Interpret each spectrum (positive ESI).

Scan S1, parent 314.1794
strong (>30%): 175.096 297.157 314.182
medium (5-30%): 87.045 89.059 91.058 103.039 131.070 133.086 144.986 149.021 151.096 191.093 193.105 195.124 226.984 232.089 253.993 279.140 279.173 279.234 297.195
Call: Fragments with one fitting formula: 133.086 C6H13O3+, 103.039 C4H7O3+, 89.059 C4H9O2+, 87.045 C4H7O2+. Formula: undetermined. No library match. Elutes at 0.4 min.

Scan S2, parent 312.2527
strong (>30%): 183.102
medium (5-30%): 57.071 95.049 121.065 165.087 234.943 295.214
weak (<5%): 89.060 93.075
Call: Likely NP-40, CC(C)(C)CC(C)(C)c1ccc(OCCOCCO)cc1 (C18H30O3, [M+NH4]+). Elutes at 1.3 min.
Peak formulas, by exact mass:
- 95.049 C6H7O+
- 121.065 C8H9O+
- 183.102 C10H15O3+
Possible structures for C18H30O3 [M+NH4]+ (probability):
- NP-40, CC(C)(C)CC(C)(C)c1ccc(OCCOCCO)cc1: 75%
- not listed: 25%

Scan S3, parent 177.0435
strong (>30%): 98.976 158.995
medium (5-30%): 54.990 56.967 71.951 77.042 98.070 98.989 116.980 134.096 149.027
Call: Likely metal adduct ion. Elutes at 1.0 min.

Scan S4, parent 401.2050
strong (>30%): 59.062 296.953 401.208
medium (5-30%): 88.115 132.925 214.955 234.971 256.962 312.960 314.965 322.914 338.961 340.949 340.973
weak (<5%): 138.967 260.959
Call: Ion formula probably C22H29N2O5+. Another ion of the same compound would help confirm this. Some main peaks are unassigned, so the spectrum may be mixed. Elutes at 1.0 min.

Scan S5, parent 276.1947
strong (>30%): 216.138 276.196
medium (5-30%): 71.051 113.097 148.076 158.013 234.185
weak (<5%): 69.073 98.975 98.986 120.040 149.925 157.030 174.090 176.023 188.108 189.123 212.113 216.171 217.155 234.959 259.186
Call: Losses from the precursor: C2H2O to 234.185. Fragments with one fitting formula: 113.097 C7H13O+. Tentative formulas, best first: C17H26NO2+, score 0.44. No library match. Elutes at 1.3 min.

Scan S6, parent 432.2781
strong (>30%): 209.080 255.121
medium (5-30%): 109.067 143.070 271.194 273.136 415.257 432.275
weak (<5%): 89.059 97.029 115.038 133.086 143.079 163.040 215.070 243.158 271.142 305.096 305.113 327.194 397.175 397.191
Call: Ion formula probably C18H42NO10+. The call may need more than this one scan. Elutes at 0.4 min.
Peak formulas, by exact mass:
- 97.029 C5H5O2+
- 143.070 C7H11O3+
- 209.080 C11H13O4+
Possible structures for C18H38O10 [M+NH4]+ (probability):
- Nonaethylene glycol, OCCOCCOCCOCCOCCOCCOCCOCCOCCO: 41%
- not listed: 59%

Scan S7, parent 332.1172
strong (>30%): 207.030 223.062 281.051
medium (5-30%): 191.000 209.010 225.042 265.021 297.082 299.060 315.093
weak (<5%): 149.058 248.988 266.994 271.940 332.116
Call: Likely siloxane background ion. Elutes at 0.9 min.

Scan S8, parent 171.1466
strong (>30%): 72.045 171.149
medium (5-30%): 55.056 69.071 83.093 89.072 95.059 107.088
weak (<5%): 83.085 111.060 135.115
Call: Formula: undetermined. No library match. Elutes at 1.0 min.

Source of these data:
This injection: material: lipid standards; method: positive mode; run type: standard
Data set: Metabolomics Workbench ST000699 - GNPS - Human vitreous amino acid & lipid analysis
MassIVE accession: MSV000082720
